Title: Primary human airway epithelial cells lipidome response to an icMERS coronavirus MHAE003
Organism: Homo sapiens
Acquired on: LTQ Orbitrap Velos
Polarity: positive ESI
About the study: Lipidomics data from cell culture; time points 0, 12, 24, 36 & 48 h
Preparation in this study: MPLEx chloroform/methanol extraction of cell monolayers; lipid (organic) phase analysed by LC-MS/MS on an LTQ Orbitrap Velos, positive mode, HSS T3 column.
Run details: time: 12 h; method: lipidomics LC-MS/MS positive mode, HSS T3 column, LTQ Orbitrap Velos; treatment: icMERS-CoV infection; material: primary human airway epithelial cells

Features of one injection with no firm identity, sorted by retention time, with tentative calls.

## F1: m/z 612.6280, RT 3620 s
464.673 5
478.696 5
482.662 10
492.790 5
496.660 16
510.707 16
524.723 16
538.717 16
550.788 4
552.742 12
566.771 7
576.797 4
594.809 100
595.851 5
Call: Likely inorganic or metal-containing ion.

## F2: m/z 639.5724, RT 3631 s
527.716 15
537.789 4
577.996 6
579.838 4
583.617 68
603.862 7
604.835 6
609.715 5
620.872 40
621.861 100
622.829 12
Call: Likely inorganic or metal-containing ion.

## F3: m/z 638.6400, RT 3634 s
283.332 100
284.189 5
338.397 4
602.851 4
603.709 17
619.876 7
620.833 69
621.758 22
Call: Likely inorganic or metal-containing ion.

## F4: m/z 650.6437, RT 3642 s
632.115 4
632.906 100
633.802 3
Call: Tentative composition C42H84NO3+. Some main peaks are unassigned, so the spectrum may be mixed.

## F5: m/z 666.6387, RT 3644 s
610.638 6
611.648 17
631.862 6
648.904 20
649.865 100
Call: Tentative composition C42H84NO4+. Some main peaks are unassigned, so the spectrum may be mixed.

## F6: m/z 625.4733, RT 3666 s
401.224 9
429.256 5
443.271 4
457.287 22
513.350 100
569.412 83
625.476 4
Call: Ranked ion formulas (unconfirmed): C40H66O3P+ 0.13. Losses from the precursor: C4H8 to 569.412.

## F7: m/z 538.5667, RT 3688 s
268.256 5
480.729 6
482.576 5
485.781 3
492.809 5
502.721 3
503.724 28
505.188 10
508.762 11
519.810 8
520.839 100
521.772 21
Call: Likely inorganic or metal-containing ion.

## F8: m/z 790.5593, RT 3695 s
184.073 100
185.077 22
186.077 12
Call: Likely formula C42H80NO10P ([M+H]+, ion C42H81NO10P+). Class: Glycerophospholipids. This scan alone may not settle the call.
Assigned peaks: 184.073 C5H15NO4P+

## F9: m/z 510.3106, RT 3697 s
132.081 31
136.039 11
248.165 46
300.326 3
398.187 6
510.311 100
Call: [M+H]+ of C33H39N3O2, probably Cyasorb, CCCCCCCCOc1ccc(-c2nc(-c3ccc(C)cc3C)nc(-c3ccc(C)cc3C)n2)c(O)c1. Class: Phenol ethers.
Assigned peaks: 510.311 C33H40N3O2+ precursor | 398.187 C25H24N3O2+ | 248.165 C15H22NO2+ | 136.039 C7H6NO2+ | 132.081 C9H10N+
Ranked candidates for C33H39N3O2 [M+H]+: Cyasorb, CCCCCCCCOc1ccc(-c2nc(-c3ccc(C)cc3C)nc(-c3ccc(C)cc3C)n2)c(O)c1 (82%) | CCCCC(CC)COc1ccc(-c2nc(-c3ccc(C)cc3C)nc(-c3ccc(C)cc3C)n2)c(O)c1 (3%) | none of these (15%)

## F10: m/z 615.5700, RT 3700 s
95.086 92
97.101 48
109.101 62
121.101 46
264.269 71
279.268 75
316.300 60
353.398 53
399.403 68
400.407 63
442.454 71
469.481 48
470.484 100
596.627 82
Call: Tentative composition C41H75O3+.
Assigned peaks: 470.484 C34H62+• | 442.454 C32H58+• | 400.407 C29H52+• | 279.268 C19H35O+ | 121.101 C9H13+ | 109.101 C8H13+ | 97.101 C7H13+ | 95.086 C7H11+
Ranked candidates for C41H74O3 [M+H]+: CCCCCC=CCC=CCCCCCCCCC1(CCCCCCCCC=CCC=CCCCCC)OCC(CCO)O1 (38%) | none of these (62%)

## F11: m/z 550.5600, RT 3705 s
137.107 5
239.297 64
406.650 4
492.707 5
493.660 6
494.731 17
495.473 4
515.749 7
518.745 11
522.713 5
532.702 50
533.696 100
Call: Likely inorganic or metal-containing ion.

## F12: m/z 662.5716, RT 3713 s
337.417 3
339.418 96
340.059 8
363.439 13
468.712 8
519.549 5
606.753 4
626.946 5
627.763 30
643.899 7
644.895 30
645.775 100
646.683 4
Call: Likely inorganic or metal-containing ion.

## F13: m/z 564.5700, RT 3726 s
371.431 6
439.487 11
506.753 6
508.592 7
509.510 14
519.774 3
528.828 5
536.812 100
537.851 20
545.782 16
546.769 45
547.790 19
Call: Likely inorganic or metal-containing ion.

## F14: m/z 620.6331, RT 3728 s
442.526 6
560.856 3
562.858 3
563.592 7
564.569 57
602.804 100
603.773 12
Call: Likely inorganic or metal-containing ion.

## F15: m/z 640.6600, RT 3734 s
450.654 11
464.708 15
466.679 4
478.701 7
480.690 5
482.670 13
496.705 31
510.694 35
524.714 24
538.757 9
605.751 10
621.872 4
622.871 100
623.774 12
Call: Likely inorganic or metal-containing ion.

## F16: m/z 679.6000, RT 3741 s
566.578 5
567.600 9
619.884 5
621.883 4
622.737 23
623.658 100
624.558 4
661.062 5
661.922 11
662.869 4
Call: Likely inorganic or metal-containing ion.

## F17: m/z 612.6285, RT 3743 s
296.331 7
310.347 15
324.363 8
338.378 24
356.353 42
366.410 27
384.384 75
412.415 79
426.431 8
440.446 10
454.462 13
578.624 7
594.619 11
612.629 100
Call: Tentative composition C39H82NO3+.
Assigned peaks: 612.629 C39H82NO3+ precursor | 594.619 C39H80NO2+ (H2O lost) | 454.462 C29H60NO2+ | 440.446 C28H58NO2+ | 426.431 C27H56NO2+ | 412.415 C26H54NO2+ | 384.384 C24H50NO2+ | 366.410 C25H52N+ | 356.353 C22H46NO2+ | 338.378 C23H48N+ | 324.363 C22H46N+ | 310.347 C21H44N+ | 296.331 C20H42N+

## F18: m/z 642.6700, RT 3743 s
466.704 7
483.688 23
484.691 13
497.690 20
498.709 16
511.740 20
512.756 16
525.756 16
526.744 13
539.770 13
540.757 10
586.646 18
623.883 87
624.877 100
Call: Likely inorganic or metal-containing ion.

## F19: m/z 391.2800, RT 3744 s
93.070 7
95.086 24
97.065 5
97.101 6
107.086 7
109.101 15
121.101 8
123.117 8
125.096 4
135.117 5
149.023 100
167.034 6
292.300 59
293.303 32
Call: Losses from the precursor: H3PO4 to 293.303. Low-mass fragments fit 123.117 C9H15+, 121.101 C9H13+, 109.101 C8H13+, 107.086 C8H11+, 97.101 C7H13+, 95.086 C7H11+, 93.070 C7H9+.

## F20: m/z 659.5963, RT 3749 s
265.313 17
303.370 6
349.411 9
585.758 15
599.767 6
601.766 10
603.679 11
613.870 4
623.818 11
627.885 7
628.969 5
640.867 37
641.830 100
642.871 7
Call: Likely inorganic or metal-containing ion.

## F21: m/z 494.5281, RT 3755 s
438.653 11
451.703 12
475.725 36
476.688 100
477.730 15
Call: Likely inorganic or metal-containing ion.

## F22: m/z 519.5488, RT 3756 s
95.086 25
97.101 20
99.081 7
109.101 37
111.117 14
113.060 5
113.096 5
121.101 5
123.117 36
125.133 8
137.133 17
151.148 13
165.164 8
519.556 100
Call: Ranked ion formulas (unconfirmed): C36H71O+ 0.61. Top candidate: [M+H]+ of C36H70O. Assuming C36H71O+: main product ions: 165.164 C12H21+, 151.148 C11H19+, 137.133 C10H17+, 125.133 C9H17+, 123.117 C9H15+, 121.101 C9H13+, 113.096 C7H13O+, 111.117 C8H15+, 109.101 C8H13+, 99.081 C6H11O+, 97.101 C7H13+, 95.086 C7H11+.

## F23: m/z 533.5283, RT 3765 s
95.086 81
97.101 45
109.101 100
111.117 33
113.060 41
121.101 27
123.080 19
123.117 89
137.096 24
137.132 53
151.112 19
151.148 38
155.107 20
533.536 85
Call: Ranked ion formulas (unconfirmed): C36H69O2+ 0.78. Assuming C36H69O2+: fragments: 155.107 C9H15O2+, 151.148 C11H19+, 151.112 C10H15O+, 137.132 C10H17+, 137.096 C9H13O+, 123.117 C9H15+, 123.080 C8H11O+, 121.101 C9H13+, 113.060 C6H9O2+, 111.117 C8H15+, 109.101 C8H13+, 97.101 C7H13+, 95.086 C7H11+.

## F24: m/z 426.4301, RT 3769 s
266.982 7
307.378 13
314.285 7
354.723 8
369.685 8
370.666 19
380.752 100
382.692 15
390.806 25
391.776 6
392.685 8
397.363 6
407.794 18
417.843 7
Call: The ion is C27H56NO2+. This scan alone may not settle the call.

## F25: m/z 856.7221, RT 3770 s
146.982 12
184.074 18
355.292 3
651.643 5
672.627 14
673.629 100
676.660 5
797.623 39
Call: Tentative composition C49H99N3O6P+. This ion alone may not settle the call.
Assigned peaks: 184.074 C5H15NO4P+

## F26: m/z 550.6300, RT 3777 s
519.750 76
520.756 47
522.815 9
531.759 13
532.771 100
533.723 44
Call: Likely inorganic or metal-containing ion.

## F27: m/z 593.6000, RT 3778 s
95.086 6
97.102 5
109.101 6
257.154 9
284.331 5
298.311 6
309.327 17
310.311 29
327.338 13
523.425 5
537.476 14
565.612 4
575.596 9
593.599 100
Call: Tentative composition C38H77N2O2+. This scan alone may not settle the call.
Assigned peaks: 593.599 C38H77N2O2+ precursor | 327.338 C20H43N2O+ | 310.311 C20H40NO+ | 309.327 C20H41N2+ | 298.311 C19H40NO+ | 284.331 C19H42N+ | 109.101 C8H13+ | 97.102 C7H13+ | 95.086 C7H11+
Ranked candidates for C38H76N2O2 [M+H]+: CCCCCCCCCCCCCCCCCC(=O)NCCNC(=O)CCCCCCCCCCCCCCCCC (46%) | none of these (54%)

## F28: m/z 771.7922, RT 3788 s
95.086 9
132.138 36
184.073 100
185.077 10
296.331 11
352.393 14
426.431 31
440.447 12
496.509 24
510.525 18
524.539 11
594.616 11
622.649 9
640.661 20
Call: Low-mass fragments fit 132.138 C7H18NO+, 95.086 C7H11+.

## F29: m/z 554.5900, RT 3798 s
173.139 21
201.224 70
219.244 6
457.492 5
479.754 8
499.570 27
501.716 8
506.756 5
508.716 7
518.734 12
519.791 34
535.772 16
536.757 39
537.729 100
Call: Likely inorganic or metal-containing ion.
